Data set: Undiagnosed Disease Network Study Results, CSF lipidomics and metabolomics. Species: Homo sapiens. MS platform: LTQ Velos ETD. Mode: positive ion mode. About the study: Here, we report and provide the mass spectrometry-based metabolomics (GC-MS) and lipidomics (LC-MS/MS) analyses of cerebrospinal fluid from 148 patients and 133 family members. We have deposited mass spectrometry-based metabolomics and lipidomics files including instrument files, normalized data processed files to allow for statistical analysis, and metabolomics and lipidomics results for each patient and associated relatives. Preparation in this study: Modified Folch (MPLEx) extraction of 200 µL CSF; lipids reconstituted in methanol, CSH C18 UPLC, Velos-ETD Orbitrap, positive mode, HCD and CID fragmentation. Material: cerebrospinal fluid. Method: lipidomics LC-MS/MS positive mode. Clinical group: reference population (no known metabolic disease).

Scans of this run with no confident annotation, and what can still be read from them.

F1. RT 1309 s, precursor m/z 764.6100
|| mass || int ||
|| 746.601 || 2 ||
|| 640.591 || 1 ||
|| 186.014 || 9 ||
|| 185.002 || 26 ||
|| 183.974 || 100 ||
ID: Ion formula probably C42H85NO8P+. What was isolated is the M+2 isotope of that ion.

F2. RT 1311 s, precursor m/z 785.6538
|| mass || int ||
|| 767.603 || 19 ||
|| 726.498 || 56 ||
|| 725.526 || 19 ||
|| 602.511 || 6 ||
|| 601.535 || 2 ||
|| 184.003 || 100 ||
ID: Ion formula probably C45H90N2O6P+.

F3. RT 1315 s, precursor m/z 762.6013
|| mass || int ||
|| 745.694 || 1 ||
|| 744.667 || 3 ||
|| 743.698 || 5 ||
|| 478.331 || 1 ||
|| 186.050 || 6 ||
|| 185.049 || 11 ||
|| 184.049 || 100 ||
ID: Ion formula probably C42H85NO8P+. This scan alone may not settle the call.

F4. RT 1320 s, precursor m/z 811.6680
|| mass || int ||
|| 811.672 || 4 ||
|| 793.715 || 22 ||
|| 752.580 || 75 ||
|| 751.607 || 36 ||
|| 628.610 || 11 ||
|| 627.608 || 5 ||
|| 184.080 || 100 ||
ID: Ion formula probably C47H92N2O6P+. This scan alone may not settle the call.

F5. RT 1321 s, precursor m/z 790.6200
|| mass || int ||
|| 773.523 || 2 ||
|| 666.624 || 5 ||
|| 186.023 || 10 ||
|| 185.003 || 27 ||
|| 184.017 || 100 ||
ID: Ion formula probably C44H87NO8P+. What was isolated is the M+2 isotope of that ion.

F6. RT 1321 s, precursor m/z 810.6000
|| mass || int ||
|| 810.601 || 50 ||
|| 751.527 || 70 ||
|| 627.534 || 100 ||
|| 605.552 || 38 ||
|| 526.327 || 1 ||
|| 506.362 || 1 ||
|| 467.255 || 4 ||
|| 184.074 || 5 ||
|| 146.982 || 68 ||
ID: Ion formula probably C44H86NNaO8P+. This scan alone may not settle the call.
Fragment ions: 810.601 = precursor; 751.527 = C41H77NaO8P+ (C3H9N lost); 467.255 = C23H41NaO6P+; 146.982 = C2H5NaO4P+

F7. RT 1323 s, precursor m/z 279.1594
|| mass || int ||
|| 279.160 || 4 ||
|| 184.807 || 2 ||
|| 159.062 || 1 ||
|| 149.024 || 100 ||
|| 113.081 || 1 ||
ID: Likely formula C16H22O4 ([M+H]+, ion C16H23O4+). Class: Benzene and substituted derivatives.
Fragment ions: 279.160 = precursor; 149.024 = C8H5O3+
Possible structures for C16H22O4 [M+H]+ (probability): Diisobutyl phthalate, CC(C)COC(=O)c1ccccc1C(=O)OCC(C)C 30%; Octyl hydrogen phthalate, CCCCCCCCOC(=O)c1ccccc1C(=O)O 5%; Dibutyl phthalate, CCCCOC(=O)c1ccccc1C(=O)OCCCC 5%; something else 60%

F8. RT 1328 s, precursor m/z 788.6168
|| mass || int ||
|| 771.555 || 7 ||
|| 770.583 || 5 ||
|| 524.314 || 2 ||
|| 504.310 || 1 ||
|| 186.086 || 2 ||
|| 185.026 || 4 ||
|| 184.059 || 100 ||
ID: Likely formula C44H86NO8P ([M+H]+, ion C44H87NO8P+).
Fragment ions: 184.059 = C8H10NO4+

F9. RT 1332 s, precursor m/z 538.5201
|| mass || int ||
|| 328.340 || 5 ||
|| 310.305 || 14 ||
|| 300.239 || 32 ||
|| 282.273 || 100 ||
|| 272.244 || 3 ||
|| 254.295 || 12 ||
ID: Composition C34H68NO3+; not identified further. This scan alone may not settle the call. Much of the strong signal is not assigned to this ion.

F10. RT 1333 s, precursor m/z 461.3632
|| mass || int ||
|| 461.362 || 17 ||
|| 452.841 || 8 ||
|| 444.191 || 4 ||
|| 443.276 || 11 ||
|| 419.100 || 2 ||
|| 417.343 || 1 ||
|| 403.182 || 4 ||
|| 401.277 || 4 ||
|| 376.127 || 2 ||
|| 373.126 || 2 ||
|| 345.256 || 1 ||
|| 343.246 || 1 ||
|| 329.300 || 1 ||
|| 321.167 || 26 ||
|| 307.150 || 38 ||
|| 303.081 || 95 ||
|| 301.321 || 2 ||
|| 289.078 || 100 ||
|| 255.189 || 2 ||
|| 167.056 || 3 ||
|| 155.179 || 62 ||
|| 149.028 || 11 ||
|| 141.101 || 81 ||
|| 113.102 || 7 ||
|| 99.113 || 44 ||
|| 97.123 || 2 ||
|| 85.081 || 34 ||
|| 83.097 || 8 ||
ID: Composition C29H49O4+; not identified further. This scan alone may not settle the call. Much of the strong signal is not assigned to this ion.

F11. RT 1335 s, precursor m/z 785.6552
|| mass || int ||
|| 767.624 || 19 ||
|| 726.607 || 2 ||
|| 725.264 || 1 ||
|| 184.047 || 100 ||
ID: Ion formula probably C45H90N2O6P+. This scan alone may not settle the call.

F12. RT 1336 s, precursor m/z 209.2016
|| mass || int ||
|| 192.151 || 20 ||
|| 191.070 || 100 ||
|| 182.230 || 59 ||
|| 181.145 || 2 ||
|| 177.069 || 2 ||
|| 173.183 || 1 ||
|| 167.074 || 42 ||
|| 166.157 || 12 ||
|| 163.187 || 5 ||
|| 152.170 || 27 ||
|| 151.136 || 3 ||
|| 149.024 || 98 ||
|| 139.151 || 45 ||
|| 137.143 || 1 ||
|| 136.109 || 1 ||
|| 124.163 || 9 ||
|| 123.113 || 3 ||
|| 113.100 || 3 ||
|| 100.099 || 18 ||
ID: Composition C13H25N2+; not identified further. This scan alone may not settle the call. Much of the strong signal is not assigned to this ion.

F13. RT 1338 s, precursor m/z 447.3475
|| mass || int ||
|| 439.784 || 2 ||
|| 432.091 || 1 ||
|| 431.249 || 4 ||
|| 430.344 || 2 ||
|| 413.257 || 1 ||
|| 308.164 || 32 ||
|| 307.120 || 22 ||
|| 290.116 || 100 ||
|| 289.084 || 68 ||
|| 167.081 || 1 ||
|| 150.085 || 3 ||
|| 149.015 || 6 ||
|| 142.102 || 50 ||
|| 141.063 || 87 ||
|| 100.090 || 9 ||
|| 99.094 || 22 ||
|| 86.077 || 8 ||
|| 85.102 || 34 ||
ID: Ion formula probably C28H47O4+. This scan alone may not settle the call. Much of the strong signal is not assigned to this ion.

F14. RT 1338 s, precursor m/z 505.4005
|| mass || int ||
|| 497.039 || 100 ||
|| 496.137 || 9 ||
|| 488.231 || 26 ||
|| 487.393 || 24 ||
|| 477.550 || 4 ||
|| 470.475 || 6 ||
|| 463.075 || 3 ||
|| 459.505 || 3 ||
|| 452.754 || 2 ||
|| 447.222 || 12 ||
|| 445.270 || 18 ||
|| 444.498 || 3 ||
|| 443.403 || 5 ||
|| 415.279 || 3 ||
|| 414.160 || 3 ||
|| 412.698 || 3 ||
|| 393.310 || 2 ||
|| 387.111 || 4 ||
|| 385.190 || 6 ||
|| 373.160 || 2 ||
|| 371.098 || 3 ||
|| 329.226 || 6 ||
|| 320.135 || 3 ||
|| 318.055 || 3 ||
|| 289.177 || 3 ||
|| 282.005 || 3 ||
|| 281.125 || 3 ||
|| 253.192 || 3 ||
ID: Ion formula probably C30H53N2O4+. This scan alone may not settle the call.

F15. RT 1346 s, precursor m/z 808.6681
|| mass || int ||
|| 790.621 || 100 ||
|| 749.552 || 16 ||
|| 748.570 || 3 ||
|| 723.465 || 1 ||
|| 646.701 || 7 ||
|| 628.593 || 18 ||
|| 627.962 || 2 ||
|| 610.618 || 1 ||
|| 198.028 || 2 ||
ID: Ion formula probably C48H90NO8+. This scan alone may not settle the call. Much of the strong signal is not assigned to this ion.

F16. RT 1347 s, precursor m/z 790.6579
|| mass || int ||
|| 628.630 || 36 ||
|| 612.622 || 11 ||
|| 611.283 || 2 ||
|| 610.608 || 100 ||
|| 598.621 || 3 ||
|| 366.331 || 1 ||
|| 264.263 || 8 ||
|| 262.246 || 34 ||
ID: A weak lead: HexCer 42:3;O2, C48H89NO8, [M+H-H2O]+. This scan alone may not settle the call.
Fragment ions: 628.630 = C39H82NO4+

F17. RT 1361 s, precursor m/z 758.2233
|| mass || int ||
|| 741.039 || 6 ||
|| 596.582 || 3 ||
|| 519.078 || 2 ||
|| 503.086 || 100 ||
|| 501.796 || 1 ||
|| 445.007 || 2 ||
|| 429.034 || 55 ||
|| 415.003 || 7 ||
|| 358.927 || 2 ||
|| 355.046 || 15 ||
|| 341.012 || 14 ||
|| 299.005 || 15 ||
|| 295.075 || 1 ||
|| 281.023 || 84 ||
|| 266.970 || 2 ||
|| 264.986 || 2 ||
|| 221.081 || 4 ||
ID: Likely siloxane background ion. This scan alone may not settle the call.

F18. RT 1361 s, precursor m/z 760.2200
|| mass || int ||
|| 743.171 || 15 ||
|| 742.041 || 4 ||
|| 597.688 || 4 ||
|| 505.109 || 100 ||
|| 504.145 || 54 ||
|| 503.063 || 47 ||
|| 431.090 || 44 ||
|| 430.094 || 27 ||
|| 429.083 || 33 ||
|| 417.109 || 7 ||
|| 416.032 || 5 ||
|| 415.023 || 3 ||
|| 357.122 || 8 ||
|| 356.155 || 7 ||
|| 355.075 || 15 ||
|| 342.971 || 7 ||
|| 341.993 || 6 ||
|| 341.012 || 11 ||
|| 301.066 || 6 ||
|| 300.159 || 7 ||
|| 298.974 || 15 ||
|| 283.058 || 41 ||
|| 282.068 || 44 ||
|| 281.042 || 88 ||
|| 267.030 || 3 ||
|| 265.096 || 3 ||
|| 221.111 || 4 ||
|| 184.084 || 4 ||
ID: Likely siloxane background ion. This scan alone may not settle the call.

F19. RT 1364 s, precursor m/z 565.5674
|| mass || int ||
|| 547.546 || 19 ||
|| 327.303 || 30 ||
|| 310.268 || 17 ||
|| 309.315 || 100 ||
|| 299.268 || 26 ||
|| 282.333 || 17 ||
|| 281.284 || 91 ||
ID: Tentatively N-[2-(hexadecanoylamino)ethyl]octadecanamide, CCCCCCCCCCCCCCCCCC(=O)NCCNC(=O)CCCCCCCCCCCCCCC or a related isomer (C36H72N2O2, [M+H]+). This scan alone may not settle the call.
Fragment ions: 327.303 = C19H39N2O2+; 309.315 = C21H41O+; 299.268 = C17H35N2O2+; 281.284 = C19H37O+
Possible structures for C36H72N2O2 [M+H]+ (probability): N-[2-(hexadecanoylamino)ethyl]octadecanamide, CCCCCCCCCCCCCCCCCC(=O)NCCNC(=O)CCCCCCCCCCCCCCC 69%; something else 31%
